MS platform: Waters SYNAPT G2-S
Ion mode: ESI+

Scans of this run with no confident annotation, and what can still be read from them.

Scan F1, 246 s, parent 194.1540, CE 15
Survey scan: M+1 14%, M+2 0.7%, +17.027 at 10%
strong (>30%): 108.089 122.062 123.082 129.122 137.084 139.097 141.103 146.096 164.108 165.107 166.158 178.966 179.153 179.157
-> Ion formula probably C12H20NO+. A better scan would help confirm this. Much of the strong signal is not assigned to this ion.

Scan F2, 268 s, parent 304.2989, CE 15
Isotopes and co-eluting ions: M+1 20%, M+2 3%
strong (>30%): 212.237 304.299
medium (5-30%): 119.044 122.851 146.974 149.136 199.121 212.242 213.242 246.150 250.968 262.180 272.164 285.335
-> [M]+ of C21H38N; a weak lead is Benzododecinium, CCCCCCCCCCCC[N+](C)(C)Cc1ccccc1 or something close to it.

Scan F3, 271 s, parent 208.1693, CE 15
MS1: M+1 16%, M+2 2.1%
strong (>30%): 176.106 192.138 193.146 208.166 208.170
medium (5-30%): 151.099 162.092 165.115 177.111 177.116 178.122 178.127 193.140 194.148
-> Fragments: 192.138 C12H18NO+, 178.122 C11H16NO+. Ion formula probably C13H22NO+.
Candidates for C13H21NO [M+H]+, with the chance of each: CC(C)(C)c1ccc(O)c(C(C)(C)C)n1 (in silico) (0.13); not listed (0.87)

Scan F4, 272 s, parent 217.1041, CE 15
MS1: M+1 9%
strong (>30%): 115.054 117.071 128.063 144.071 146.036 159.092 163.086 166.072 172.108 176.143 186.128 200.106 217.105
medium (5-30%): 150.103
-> By mass alone: 117.071 C9H9+.

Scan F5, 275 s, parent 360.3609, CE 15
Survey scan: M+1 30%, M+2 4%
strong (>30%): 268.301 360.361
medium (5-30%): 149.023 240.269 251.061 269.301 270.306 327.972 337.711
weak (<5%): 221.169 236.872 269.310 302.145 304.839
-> Main product ions: 268.301 C18H38N+, 240.269 C16H34N+. [M]+ of C25H46N; a weak lead is Cetalkonium, CCCCCCCCCCCCCCCC[N+](C)(C)Cc1ccccc1 or something close to it. Likely class: Benzene and substituted derivatives.
Candidates for C25H46N [M]+, with the chance of each: Cetalkonium, CCCCCCCCCCCCCCCC[N+](C)(C)Cc1ccccc1 (0.62); benzyl-diethyl-tetradecylazanium, CCCCCCCCCCCCCC[N+](CC)(CC)Cc1ccccc1 (0.04); not listed (0.34)

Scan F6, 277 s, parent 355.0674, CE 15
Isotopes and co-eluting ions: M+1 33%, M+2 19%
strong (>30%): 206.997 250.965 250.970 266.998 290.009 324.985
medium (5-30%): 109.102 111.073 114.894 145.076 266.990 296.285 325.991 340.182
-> By mass alone: 109.102 C8H13+.

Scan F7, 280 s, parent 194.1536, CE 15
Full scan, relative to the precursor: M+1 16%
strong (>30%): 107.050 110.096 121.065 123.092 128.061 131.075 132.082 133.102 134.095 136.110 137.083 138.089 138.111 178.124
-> Ion formula probably C12H20NO+.

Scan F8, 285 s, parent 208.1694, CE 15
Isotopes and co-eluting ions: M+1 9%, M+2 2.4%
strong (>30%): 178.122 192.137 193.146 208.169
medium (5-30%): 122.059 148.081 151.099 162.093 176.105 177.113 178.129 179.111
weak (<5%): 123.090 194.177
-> Main product ions: 192.137 C12H18NO+, 178.122 C11H16NO+, 122.059 C7H8NO+. Ion formula probably C13H22NO+.
Candidates for C13H21NO [M+H]+, with the chance of each: CC(C)(C)c1ccc(O)c(C(C)(C)C)n1 (in silico) (0.13); not listed (0.87)

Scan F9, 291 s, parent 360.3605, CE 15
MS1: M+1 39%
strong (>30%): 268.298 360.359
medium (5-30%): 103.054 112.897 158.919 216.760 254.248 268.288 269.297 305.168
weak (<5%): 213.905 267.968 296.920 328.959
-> Mass differences fit C3H9NO2 to 269.297.

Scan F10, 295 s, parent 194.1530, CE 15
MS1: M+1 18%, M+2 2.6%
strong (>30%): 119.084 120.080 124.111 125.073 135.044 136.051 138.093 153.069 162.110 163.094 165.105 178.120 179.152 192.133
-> Ion formula probably C12H20NO+. The call may need more than this one scan. Much of the strong signal is not assigned to this ion.

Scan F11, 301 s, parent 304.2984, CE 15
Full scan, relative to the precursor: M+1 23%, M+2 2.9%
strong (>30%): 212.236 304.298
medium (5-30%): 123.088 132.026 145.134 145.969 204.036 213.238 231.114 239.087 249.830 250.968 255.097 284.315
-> [M]+ of C21H38N; a weak lead is Benzododecinium, CCCCCCCCCCCC[N+](C)(C)Cc1ccccc1 or something close to it. Likely class: Benzene and substituted derivatives.
Candidates for C21H38N [M]+, with the chance of each: Benzododecinium, CCCCCCCCCCCC[N+](C)(C)Cc1ccccc1 (0.56); not listed (0.44)

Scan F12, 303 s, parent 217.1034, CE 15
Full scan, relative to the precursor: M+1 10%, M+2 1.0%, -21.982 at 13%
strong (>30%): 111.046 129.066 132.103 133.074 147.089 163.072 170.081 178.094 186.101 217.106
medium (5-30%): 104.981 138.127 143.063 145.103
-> Mass differences fit 3 H2O to 163.072. By mass alone: 132.103 C6H14NO2+.

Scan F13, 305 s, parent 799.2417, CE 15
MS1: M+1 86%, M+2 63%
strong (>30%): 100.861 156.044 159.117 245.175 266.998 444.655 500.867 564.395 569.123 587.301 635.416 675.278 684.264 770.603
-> By mass alone: 159.117 C12H15+.

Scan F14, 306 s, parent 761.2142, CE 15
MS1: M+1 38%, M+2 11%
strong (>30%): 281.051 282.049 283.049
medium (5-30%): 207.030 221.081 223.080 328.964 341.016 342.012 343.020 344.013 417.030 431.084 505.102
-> Reads as siloxane background ion. A better scan would help confirm this.

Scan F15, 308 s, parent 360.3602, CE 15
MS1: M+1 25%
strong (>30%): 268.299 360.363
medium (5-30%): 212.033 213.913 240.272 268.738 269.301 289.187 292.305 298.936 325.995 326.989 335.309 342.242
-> [M]+ of C25H46N; a weak lead is Cetalkonium, CCCCCCCCCCCCCCCC[N+](C)(C)Cc1ccccc1 or something close to it. Likely class: Benzene and substituted derivatives.
Candidates for C25H46N [M]+, with the chance of each: Cetalkonium, CCCCCCCCCCCCCCCC[N+](C)(C)Cc1ccccc1 (0.54); not listed (0.46)

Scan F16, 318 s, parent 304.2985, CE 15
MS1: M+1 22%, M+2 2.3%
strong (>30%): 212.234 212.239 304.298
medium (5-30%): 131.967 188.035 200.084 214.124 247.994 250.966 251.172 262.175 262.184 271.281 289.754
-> [M]+ of C21H38N; a weak lead is Benzododecinium, CCCCCCCCCCCC[N+](C)(C)Cc1ccccc1 or something close to it.

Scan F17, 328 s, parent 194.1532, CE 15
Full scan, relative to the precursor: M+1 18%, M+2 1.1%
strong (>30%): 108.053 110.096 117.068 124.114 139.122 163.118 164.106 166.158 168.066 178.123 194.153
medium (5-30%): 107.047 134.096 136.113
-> Mass differences fit CO to 166.158. By mass alone: 136.113 C9H14N+, 134.096 C9H12N+.

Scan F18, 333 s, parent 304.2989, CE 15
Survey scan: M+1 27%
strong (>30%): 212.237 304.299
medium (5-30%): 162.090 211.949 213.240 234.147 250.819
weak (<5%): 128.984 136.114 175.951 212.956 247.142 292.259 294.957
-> [M]+ of C21H38N; a weak lead is Benzododecinium, CCCCCCCCCCCC[N+](C)(C)Cc1ccccc1 or something close to it. Likely class: Benzene and substituted derivatives.
Candidates for C21H38N [M]+, with the chance of each: Benzododecinium, CCCCCCCCCCCC[N+](C)(C)Cc1ccccc1 (0.56); not listed (0.44)

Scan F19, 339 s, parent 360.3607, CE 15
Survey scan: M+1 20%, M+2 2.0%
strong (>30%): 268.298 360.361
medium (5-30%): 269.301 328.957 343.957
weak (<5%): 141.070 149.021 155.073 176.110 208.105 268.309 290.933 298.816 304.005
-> The ion is C25H46N+.

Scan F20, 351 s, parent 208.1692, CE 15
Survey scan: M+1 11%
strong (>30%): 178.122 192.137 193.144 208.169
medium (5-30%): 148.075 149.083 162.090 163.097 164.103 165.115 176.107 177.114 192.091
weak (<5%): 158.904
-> Peaks explained: 192.137 C12H18NO+, 178.122 C11H16NO+. Ion formula probably C13H22NO+.
Candidates for C13H21NO [M+H]+, with the chance of each: CC(C)(C)c1ccc(O)c(C(C)(C)C)n1 (in silico) (0.13); not listed (0.87)

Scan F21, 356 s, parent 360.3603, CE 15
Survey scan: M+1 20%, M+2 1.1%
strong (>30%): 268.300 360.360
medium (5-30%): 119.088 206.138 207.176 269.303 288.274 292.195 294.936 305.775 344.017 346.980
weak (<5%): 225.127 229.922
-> [M]+ of C25H46N; a weak lead is Cetalkonium, CCCCCCCCCCCCCCCC[N+](C)(C)Cc1ccccc1 or something close to it. Likely class: Benzene and substituted derivatives.
Candidates for C25H46N [M]+, with the chance of each: Cetalkonium, CCCCCCCCCCCCCCCC[N+](C)(C)Cc1ccccc1 (0.62); benzyl-diethyl-tetradecylazanium, CCCCCCCCCCCCCC[N+](CC)(CC)Cc1ccccc1 (0.03); not listed (0.35)

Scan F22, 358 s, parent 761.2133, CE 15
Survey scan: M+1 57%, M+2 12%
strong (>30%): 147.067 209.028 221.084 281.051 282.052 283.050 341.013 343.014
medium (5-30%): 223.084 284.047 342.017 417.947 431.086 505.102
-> Reads as siloxane background ion. A better scan would help confirm this.

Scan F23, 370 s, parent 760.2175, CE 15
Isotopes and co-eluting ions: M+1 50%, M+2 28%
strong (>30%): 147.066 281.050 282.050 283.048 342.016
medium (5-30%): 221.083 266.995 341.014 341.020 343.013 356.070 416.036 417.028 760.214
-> Reads as siloxane background ion.

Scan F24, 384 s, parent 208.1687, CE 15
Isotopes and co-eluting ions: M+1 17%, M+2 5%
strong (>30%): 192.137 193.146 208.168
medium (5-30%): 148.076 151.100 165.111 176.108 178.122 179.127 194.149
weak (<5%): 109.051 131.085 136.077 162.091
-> Not annotated.

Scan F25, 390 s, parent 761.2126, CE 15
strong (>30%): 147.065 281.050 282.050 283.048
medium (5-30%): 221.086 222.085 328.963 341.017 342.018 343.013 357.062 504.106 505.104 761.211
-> Reads as siloxane background ion. A better scan would help confirm this. The spectrum may be mixed.

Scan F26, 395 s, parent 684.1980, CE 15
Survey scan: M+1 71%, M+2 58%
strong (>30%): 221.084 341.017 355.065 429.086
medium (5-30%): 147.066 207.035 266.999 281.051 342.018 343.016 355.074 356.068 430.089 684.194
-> Reads as siloxane background ion. A better scan would help confirm this.

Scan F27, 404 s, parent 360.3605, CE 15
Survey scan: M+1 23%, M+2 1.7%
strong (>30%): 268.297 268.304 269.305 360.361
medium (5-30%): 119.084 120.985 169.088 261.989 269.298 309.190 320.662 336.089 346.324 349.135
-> The ion is C25H46N+. A better scan would help confirm this. Much of the strong signal is not assigned to this ion.

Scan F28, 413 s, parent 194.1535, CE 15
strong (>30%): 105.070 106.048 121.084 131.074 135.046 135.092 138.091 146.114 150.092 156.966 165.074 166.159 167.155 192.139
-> Mass differences fit CO to 166.159, C4H8 to 138.091. By mass alone: 135.092 C8H11N2+, 105.070 C8H9+. The spectrum may be mixed.

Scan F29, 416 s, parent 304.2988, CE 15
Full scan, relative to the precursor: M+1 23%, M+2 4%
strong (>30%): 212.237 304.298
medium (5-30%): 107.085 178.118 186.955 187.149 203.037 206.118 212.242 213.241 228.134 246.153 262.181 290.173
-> [M]+ of C21H38N; a weak lead is Benzododecinium, CCCCCCCCCCCC[N+](C)(C)Cc1ccccc1 or something close to it.
